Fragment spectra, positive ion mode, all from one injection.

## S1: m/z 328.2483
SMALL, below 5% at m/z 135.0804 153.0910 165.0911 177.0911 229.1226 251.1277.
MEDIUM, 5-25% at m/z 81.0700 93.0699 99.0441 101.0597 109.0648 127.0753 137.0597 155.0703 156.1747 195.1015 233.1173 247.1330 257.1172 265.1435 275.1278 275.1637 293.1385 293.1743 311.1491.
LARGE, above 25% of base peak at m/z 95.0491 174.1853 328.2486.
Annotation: Best ion formula, uncertain: C18H34NO4+. RT 5.5 min.
Peak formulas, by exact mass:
  81.0700 = C6H9+
  93.0699 = C7H9+
  95.0491 = C6H7O+
  99.0441 = C5H7O2+
  101.0597 = C5H9O2+
  109.0648 = C7H9O+
  127.0753 = C7H11O2+
  137.0597 = C8H9O2+
  153.0910 = C9H13O2+
  155.0703 = C8H11O3+
  156.1747 = C10H22N+
  165.0911 = C10H13O2+
  174.1853 = C10H24NO+
  177.0911 = C11H13O2+
  328.2486 = C18H34NO4+ (precursor)

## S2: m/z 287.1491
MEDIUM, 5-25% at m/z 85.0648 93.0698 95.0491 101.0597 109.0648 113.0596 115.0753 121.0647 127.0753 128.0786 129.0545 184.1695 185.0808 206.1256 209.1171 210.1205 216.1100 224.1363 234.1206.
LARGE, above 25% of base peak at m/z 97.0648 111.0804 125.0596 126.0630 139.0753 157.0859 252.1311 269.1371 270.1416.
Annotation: Likely formula C14H22O6 ([M+H]+, ion C14H23O6+). RT 5.6 min.
Peak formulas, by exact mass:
  85.0648 = C5H9O+
  93.0698 = C7H9+
  95.0491 = C6H7O+
  97.0648 = C6H9O+
  101.0597 = C5H9O2+
  109.0648 = C7H9O+
  111.0804 = C7H11O+
  113.0596 = C6H9O2+
  115.0753 = C6H11O2+
  121.0647 = C8H9O+
  125.0596 = C7H9O2+
  127.0753 = C7H11O2+
  129.0545 = C6H9O3+
  139.0753 = C8H11O2+
  157.0859 = C8H13O3+
  185.0808 = C9H13O4+
  209.1171 = C12H17O3+ loss of C2H6O3
Possible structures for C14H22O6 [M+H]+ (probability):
  1-(5-oxooxolan-2-yl)ethyl (E)-4,7-dihydroxyoct-2-enoate, CC(O)CCC(O)C=CC(=O)OC(C)C1CCC(=O)O1 (10%)
  not listed (90%)

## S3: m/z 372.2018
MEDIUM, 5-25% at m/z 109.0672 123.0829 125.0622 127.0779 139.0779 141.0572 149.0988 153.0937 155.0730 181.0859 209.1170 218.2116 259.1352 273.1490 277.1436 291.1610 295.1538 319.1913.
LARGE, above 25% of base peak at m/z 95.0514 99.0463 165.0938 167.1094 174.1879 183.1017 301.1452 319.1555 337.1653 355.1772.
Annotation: Composition C18H30NO7+; not identified further. A better scan would help confirm this. RT 5.6 min.

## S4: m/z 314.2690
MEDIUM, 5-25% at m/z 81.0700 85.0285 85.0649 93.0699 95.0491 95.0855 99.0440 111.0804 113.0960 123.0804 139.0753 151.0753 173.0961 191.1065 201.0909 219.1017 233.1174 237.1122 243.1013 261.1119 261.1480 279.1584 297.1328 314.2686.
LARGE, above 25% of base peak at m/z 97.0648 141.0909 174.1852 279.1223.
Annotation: Composition C18H36NO3+; not identified further. RT 5.7 min.
Peak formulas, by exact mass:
  81.0700 = C6H9+
  85.0285 = C4H5O2+
  85.0649 = C5H9O+
  93.0699 = C7H9+
  95.0491 = C6H7O+
  95.0855 = C7H11+
  97.0648 = C6H9O+
  99.0440 = C5H7O2+
  111.0804 = C7H11O+
  113.0960 = C7H13O+
  139.0753 = C8H11O2+
  141.0909 = C8H13O2+
  151.0753 = C9H11O2+
  174.1852 = C10H24NO+
  314.2686 = C18H36NO3+ (precursor)

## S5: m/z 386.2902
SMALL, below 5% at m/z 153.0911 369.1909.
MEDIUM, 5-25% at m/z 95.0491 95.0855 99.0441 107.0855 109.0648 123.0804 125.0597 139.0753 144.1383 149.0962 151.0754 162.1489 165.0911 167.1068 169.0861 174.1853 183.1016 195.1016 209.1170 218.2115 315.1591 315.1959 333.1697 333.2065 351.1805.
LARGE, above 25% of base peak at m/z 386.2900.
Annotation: Best ion formula, uncertain: C21H40NO5+. RT 5.9 min.
Peak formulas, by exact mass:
  95.0491 = C6H7O+
  95.0855 = C7H11+
  99.0441 = C5H7O2+
  107.0855 = C8H11+
  109.0648 = C7H9O+
  125.0597 = C7H9O2+
  139.0753 = C8H11O2+
  144.1383 = C8H18NO+
  151.0754 = C9H11O2+
  153.0911 = C9H13O2+
  162.1489 = C8H20NO2+
  165.0911 = C10H13O2+
  167.1068 = C10H15O2+
  169.0861 = C9H13O3+
  174.1853 = C10H24NO+
  183.1016 = C10H15O3+
  195.1016 = C11H15O3+
  209.1170 = C12H17O3+
  218.2115 = C12H28NO2+
  386.2900 = C21H40NO5+ (precursor)

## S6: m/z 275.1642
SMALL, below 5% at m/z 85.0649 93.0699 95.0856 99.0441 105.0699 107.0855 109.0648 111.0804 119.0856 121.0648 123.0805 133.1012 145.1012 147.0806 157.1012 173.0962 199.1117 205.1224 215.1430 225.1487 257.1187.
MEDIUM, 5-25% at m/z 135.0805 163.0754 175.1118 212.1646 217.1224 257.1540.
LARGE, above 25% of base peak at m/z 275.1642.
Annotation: Composition C17H23O3+; not identified further. RT 6.7 min.
Peak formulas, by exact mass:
  85.0649 = C5H9O+
  93.0699 = C7H9+
  95.0856 = C7H11+
  99.0441 = C5H7O2+
  105.0699 = C8H9+
  107.0855 = C8H11+
  109.0648 = C7H9O+
  111.0804 = C7H11O+
  119.0856 = C9H11+
  121.0648 = C8H9O+
  145.1012 = C11H13+
  147.0806 = C10H11O+
  157.1012 = C12H13+
  163.0754 = C10H11O2+
  173.0962 = C12H13O+
  175.1118 = C12H15O+
  199.1117 = C14H15O+ loss of C3H8O2
  205.1224 = C13H17O2+ loss of C4H6O
  215.1430 = C15H19O+ loss of C2H4O2
  217.1224 = C14H17O2+ loss of C3H6O
  225.1487 = C13H21O3+ loss of C4H2
  257.1540 = C17H21O2+ loss of H2O
  275.1642 = C17H23O3+ (precursor)

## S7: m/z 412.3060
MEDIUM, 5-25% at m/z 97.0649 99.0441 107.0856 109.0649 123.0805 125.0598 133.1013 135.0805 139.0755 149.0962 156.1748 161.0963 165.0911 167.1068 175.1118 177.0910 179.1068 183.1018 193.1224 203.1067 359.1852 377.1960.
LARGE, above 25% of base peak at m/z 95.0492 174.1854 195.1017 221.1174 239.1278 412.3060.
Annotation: Best ion formula, uncertain: C23H42NO5+. RT 6.9 min.
Peak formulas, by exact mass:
  95.0492 = C6H7O+
  97.0649 = C6H9O+
  99.0441 = C5H7O2+
  107.0856 = C8H11+
  109.0649 = C7H9O+
  125.0598 = C7H9O2+
  139.0755 = C8H11O2+
  156.1748 = C10H22N+
  161.0963 = C11H13O+
  165.0911 = C10H13O2+
  167.1068 = C10H15O2+
  174.1854 = C10H24NO+
  175.1118 = C12H15O+
  177.0910 = C11H13O2+
  179.1068 = C11H15O2+
  183.1018 = C10H15O3+
  193.1224 = C12H17O2+
  195.1017 = C11H15O3+
  203.1067 = C13H15O2+
  221.1174 = C13H17O3+
  239.1278 = C13H19O4+
  412.3060 = C23H42NO5+ (precursor)

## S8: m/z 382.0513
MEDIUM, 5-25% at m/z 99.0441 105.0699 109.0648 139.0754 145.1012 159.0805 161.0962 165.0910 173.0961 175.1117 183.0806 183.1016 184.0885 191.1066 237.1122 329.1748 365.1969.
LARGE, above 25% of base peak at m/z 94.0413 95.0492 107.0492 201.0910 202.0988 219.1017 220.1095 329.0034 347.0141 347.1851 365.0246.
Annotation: Precursor loses NH3 to 365.0246, H2O + NH3 to 347.0141. Fragments with one fitting formula: 165.0910 C10H13O2+, 145.1012 C11H13+, 139.0754 C8H11O2+, 109.0648 C7H9O+, 107.0492 C7H7O+, 105.0699 C8H9+, 99.0441 C5H7O2+, 95.0492 C6H7O+. Ranked ion formulas (unconfirmed): C17H17ClNO5S+ 0.33. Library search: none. RT 7.4 min.

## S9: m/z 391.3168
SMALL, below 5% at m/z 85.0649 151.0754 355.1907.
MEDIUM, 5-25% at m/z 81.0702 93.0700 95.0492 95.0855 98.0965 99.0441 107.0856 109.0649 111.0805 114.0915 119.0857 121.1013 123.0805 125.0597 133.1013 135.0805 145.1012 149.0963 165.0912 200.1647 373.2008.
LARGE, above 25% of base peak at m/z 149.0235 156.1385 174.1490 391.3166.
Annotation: Best ion formula, uncertain: C20H43N2O5+. A better scan would help confirm this. RT 7.5 min.
Peak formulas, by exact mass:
  81.0702 = C6H9+
  85.0649 = C5H9O+
  93.0700 = C7H9+
  95.0492 = C6H7O+
  95.0855 = C7H11+
  98.0965 = C6H12N+
  99.0441 = C5H7O2+
  107.0856 = C8H11+
  109.0649 = C7H9O+
  111.0805 = C7H11O+
  114.0915 = C6H12NO+
  119.0857 = C9H11+
  125.0597 = C7H9O2+
  145.1012 = C11H13+
  151.0754 = C9H11O2+
  156.1385 = C9H18NO+
  165.0912 = C10H13O2+
  174.1490 = C9H20NO2+
  200.1647 = C11H22NO2+
  391.3166 = C20H43N2O5+ (precursor)

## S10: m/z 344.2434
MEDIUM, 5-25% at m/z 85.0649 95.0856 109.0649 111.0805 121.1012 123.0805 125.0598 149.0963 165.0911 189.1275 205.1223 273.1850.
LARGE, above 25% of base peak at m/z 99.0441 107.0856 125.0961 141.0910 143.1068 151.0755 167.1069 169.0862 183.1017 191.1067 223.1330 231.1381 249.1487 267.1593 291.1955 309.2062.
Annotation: Best ion formula, uncertain: C18H34NO5+. RT 7.9 min.
Peak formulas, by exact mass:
  85.0649 = C5H9O+
  95.0856 = C7H11+
  99.0441 = C5H7O2+
  107.0856 = C8H11+
  109.0649 = C7H9O+
  111.0805 = C7H11O+
  125.0598 = C7H9O2+
  125.0961 = C8H13O+
  141.0910 = C8H13O2+
  143.1068 = C8H15O2+
  151.0755 = C9H11O2+
  165.0911 = C10H13O2+
  167.1069 = C10H15O2+
  169.0862 = C9H13O3+
  183.1017 = C10H15O3+
  189.1275 = C13H17O+
  231.1381 = C15H19O2+
  249.1487 = C15H21O3+ loss of C3H13NO2
  267.1593 = C15H23O4+ loss of C3H11NO
  273.1850 = C18H25O2+ loss of H9NO3
  291.1955 = C18H27O3+ loss of 2 H2O + NH3
  309.2062 = C18H29O4+ loss of H2O + NH3

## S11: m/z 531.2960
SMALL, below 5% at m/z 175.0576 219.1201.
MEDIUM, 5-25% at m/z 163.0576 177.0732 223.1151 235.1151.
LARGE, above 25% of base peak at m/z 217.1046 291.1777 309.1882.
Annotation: Ranked ion formulas (unconfirmed): C31H47O3S2+ 0.08. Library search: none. RT 8.0 min.

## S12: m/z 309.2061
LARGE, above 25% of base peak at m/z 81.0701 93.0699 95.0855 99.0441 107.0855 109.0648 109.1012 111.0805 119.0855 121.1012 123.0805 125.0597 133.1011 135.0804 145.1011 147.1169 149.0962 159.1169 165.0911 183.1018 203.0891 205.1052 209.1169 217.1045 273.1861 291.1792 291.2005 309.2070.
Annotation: Best ion formula, uncertain: C18H29O4+. RT 8.3 min.
Peak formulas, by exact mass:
  81.0701 = C6H9+
  93.0699 = C7H9+
  95.0855 = C7H11+
  99.0441 = C5H7O2+
  107.0855 = C8H11+
  109.0648 = C7H9O+
  109.1012 = C8H13+
  111.0805 = C7H11O+
  119.0855 = C9H11+
  125.0597 = C7H9O2+
  145.1011 = C11H13+
  147.1169 = C11H15+
  159.1169 = C12H15+
  165.0911 = C10H13O2+
  183.1018 = C10H15O3+
  209.1169 = C12H17O3+
  309.2070 = C18H29O4+ (precursor)

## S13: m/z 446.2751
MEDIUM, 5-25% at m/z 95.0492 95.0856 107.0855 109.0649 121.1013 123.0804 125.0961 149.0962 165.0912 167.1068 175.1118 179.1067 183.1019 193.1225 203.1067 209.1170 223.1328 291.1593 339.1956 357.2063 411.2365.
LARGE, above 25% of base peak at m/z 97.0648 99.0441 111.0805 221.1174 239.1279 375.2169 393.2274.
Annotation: Best ion formula, uncertain: C22H40NO8+. RT 8.9 min.
Peak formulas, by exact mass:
  95.0492 = C6H7O+
  95.0856 = C7H11+
  97.0648 = C6H9O+
  99.0441 = C5H7O2+
  107.0855 = C8H11+
  109.0649 = C7H9O+
  111.0805 = C7H11O+
  125.0961 = C8H13O+
  165.0912 = C10H13O2+
  167.1068 = C10H15O2+
  175.1118 = C12H15O+
  179.1067 = C11H15O2+
  183.1019 = C10H15O3+
  193.1225 = C12H17O2+
  203.1067 = C13H15O2+
  209.1170 = C12H17O3+
  221.1174 = C13H17O3+
  223.1328 = C13H19O3+
  239.1279 = C13H19O4+
  357.2063 = C22H29O4+ loss of H11NO4
  375.2169 = C22H31O5+ loss of H9NO3
  393.2274 = C22H33O6+ loss of 2 H2O + NH3

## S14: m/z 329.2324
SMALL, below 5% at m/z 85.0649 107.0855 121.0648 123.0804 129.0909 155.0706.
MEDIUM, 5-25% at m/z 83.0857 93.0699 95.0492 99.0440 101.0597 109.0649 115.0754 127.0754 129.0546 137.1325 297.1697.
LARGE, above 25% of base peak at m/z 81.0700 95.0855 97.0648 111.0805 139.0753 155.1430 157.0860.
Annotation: Best ion formula, uncertain: C18H33O5+. This spectrum alone may not be enough to confirm it. RT 9.1 min.
Peak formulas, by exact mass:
  81.0700 = C6H9+
  83.0857 = C6H11+
  85.0649 = C5H9O+
  93.0699 = C7H9+
  95.0492 = C6H7O+
  95.0855 = C7H11+
  97.0648 = C6H9O+
  99.0440 = C5H7O2+
  101.0597 = C5H9O2+
  109.0649 = C7H9O+
  111.0805 = C7H11O+
  115.0754 = C6H11O2+
  127.0754 = C7H11O2+
  129.0546 = C6H9O3+
  137.1325 = C10H17+
  139.0753 = C8H11O2+
  155.1430 = C10H19O+
  157.0860 = C8H13O3+

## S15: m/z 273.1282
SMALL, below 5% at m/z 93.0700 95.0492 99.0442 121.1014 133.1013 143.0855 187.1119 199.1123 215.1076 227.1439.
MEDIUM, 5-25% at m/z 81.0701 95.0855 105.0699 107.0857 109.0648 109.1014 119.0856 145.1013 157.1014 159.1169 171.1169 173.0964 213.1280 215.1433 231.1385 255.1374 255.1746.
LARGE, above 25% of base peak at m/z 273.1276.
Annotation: Best ion formula, uncertain: C15H22NaOS+. Another ion of the same compound would help confirm this. RT 9.4 min.
Peak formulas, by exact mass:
  81.0701 = C6H9+
  93.0700 = C7H9+
  95.0492 = C6H7O+
  95.0855 = C7H11+
  105.0699 = C8H9+
  107.0857 = C8H11+
  109.0648 = C7H9O+
  109.1014 = C8H13+
  119.0856 = C9H11+
  143.0855 = C11H11+
  145.1013 = C11H13+
  157.1014 = C12H13+
  159.1169 = C12H15+
  171.1169 = C13H15+
  173.0964 = C12H13O+
  187.1119 = C13H15O+ loss of C2H7NaS
  215.1433 = C15H19O+ loss of H3NaS
  273.1276 = C15H22NaOS+ (precursor)

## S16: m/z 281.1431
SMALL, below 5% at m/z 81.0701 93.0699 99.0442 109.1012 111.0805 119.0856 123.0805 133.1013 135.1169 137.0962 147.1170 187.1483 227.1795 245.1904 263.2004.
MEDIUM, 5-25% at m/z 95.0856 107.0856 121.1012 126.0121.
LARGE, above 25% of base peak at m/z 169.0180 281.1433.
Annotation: Fragments with one fitting formula: 107.0856 C8H11+, 95.0856 C7H11+. Ranked ion formulas (unconfirmed): C13H21N4OS+ 0.28. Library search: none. RT 9.5 min.

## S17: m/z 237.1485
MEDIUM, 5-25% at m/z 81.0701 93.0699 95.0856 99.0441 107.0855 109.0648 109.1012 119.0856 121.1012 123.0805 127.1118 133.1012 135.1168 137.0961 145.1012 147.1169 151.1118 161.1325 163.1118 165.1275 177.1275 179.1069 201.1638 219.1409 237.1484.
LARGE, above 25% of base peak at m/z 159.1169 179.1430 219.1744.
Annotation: Composition C14H21O3+; not identified further. RT 9.6 min.
Peak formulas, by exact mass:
  81.0701 = C6H9+
  93.0699 = C7H9+
  95.0856 = C7H11+
  99.0441 = C5H7O2+
  107.0855 = C8H11+
  109.0648 = C7H9O+
  109.1012 = C8H13+
  119.0856 = C9H11+
  127.1118 = C8H15O+
  135.1168 = C10H15+
  137.0961 = C9H13O+
  145.1012 = C11H13+ loss of C3H8O3
  147.1169 = C11H15+ loss of C3H6O3
  151.1118 = C10H15O+ loss of C4H6O2
  159.1169 = C12H15+ loss of C2H6O3
  161.1325 = C12H17+ loss of C2H4O3
  163.1118 = C11H15O+ loss of C3H6O2
  165.1275 = C11H17O+ loss of C3H4O2
  177.1275 = C12H17O+ loss of C2H4O2
  179.1069 = C11H15O2+ loss of C3H6O
  179.1430 = C12H19O+ loss of C2H2O2
  237.1484 = C14H21O3+ (precursor)

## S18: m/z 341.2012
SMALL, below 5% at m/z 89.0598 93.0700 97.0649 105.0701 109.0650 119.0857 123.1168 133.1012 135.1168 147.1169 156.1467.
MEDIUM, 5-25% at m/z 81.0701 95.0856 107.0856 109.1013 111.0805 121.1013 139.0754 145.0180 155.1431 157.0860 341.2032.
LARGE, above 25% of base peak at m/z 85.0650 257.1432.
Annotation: Fragments with one fitting formula: 139.0754 C8H11O2+, 111.0805 C7H11O+, 109.1013 C8H13+, 107.0856 C8H11+, 95.0856 C7H11+, 85.0650 C5H9O+, 81.0701 C6H9+. No formula scored well. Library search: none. RT 9.8 min.

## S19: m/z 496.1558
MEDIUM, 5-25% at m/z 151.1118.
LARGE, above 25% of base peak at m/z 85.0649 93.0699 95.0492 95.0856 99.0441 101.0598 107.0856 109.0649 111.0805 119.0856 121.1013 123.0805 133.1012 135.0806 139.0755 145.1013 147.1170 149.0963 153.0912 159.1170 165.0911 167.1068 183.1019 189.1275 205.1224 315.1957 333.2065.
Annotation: Fragments with one fitting formula: 167.1068 C10H15O2+, 165.0911 C10H13O2+, 159.1170 C12H15+, 153.0912 C9H13O2+, 151.1118 C10H15O+, 147.1170 C11H15+, 145.1013 C11H13+, 139.0755 C8H11O2+, 119.0856 C9H11+, 111.0805 C7H11O+, 109.0649 C7H9O+, 107.0856 C8H11+, 101.0598 C5H9O2+, 99.0441 C5H7O2+, 95.0856 C7H11+, 95.0492 C6H7O+, 93.0699 C7H9+, 85.0649 C5H9O+. Ranked ion formulas (unconfirmed): C17H32NNaO12P+ 0.08. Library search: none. RT 9.8 min.

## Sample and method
Source given for the study: environmental samples
Acquired on: Q Exactive
Study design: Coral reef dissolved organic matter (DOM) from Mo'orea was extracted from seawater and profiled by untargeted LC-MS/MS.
Setting: coral reef, Mo'orea
Method: Q Exactive LC-MS/MS, PPL extract
Material: seawater DOM (PPL extract)
Data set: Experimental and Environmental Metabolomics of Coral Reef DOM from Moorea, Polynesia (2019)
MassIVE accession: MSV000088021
